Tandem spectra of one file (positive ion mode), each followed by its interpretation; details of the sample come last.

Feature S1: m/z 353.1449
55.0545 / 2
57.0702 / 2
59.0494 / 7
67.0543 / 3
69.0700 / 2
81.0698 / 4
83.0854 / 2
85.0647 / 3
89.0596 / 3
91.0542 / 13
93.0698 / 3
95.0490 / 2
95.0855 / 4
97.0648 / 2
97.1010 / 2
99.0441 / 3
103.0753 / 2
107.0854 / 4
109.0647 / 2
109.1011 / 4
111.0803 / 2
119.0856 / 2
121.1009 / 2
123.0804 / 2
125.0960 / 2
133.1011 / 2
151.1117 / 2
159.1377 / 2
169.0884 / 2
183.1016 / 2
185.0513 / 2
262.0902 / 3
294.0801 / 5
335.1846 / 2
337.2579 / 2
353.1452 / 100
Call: The ion is C25H22P+. This scan alone may not settle the call. tR 295 s.

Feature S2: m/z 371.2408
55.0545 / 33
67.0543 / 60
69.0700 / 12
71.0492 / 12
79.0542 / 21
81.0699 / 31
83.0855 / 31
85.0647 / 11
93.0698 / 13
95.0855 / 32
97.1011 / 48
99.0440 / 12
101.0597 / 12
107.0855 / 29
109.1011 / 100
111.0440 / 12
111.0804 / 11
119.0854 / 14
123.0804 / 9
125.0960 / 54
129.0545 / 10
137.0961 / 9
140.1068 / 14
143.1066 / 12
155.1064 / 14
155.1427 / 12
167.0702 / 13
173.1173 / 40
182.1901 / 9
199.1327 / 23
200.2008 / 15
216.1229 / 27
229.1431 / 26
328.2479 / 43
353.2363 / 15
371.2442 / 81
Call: Likely formula C20H34O6 ([M+H]+, ion C20H35O6+). tR 297 s.
Peak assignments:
- 55.0545 C4H7+
- 67.0543 C5H7+
- 69.0700 C5H9+
- 71.0492 C4H7O+
- 79.0542 C6H7+
- 81.0699 C6H9+
- 83.0855 C6H11+
- 85.0647 C5H9O+
- 93.0698 C7H9+
- 95.0855 C7H11+
- 97.1011 C7H13+
- 99.0440 C5H7O2+
- 101.0597 C5H9O2+
- 107.0855 C8H11+
- 109.1011 C8H13+
- 111.0440 C6H7O2+
- 111.0804 C7H11O+
- 119.0854 C9H11+
- 123.0804 C8H11O+
- 125.0960 C8H13O+
- 129.0545 C6H9O3+
- 137.0961 C9H13O+
- 143.1066 C8H15O2+
- 155.1064 C9H15O2+
- 155.1427 C10H19O+
- 167.0702 C9H11O3+
- 173.1173 C9H17O3+ loss of C11H18O3
- 199.1327 C11H19O3+ loss of C9H16O3
- 229.1431 C12H21O4+ loss of C8H14O2
- 371.2442 C20H35O6+ (precursor)

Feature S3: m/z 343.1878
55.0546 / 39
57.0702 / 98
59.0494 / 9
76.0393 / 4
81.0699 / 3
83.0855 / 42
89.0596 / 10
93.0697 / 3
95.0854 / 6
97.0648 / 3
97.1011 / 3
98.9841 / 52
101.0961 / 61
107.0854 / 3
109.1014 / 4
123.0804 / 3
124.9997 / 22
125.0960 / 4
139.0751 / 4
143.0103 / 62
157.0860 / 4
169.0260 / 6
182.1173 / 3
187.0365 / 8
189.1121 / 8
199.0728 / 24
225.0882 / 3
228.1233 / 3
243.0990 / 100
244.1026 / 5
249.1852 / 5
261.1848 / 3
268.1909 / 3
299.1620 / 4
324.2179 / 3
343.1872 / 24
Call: [M+H]+ of C14H31O7P; a weak lead is bis(2-butoxyethyl) 2-hydroxyethyl phosphate, CCCCOCCOP(=O)(OCCO)OCCOCCCC or something close to it. tR 297 s.
Candidates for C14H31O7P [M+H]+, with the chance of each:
- bis(2-butoxyethyl) 2-hydroxyethyl phosphate, CCCCOCCOP(=O)(OCCO)OCCOCCCC, p=0.23
- CCCCOCCOCCOP(=O)(O)OCCOCCCC (in silico), p=0.05
- other, p=0.72
Peak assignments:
- 55.0546 C4H7+
- 57.0702 C4H9+
- 59.0494 C3H7O+
- 83.0855 C6H11+
- 89.0596 C4H9O2+
- 95.0854 C7H11+
- 98.9841 H4O4P+
- 101.0961 C6H13O+
- 124.9997 C2H6O4P+
- 125.0960 C8H13O+
- 139.0751 C8H11O2+
- 143.0103 C2H8O5P+
- 169.0260 C4H10O5P+ loss of C10H22O2
- 187.0365 C4H12O6P+ loss of C10H20O
- 189.1121 C9H17O4+ loss of C5H15O3P
- 199.0728 C6H16O5P+ loss of C8H16O2
- 243.0990 C8H20O6P+ loss of C6H12O
- 343.1872 C14H32O7P+ (precursor)

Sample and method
Instrument: Q Exactive
Sample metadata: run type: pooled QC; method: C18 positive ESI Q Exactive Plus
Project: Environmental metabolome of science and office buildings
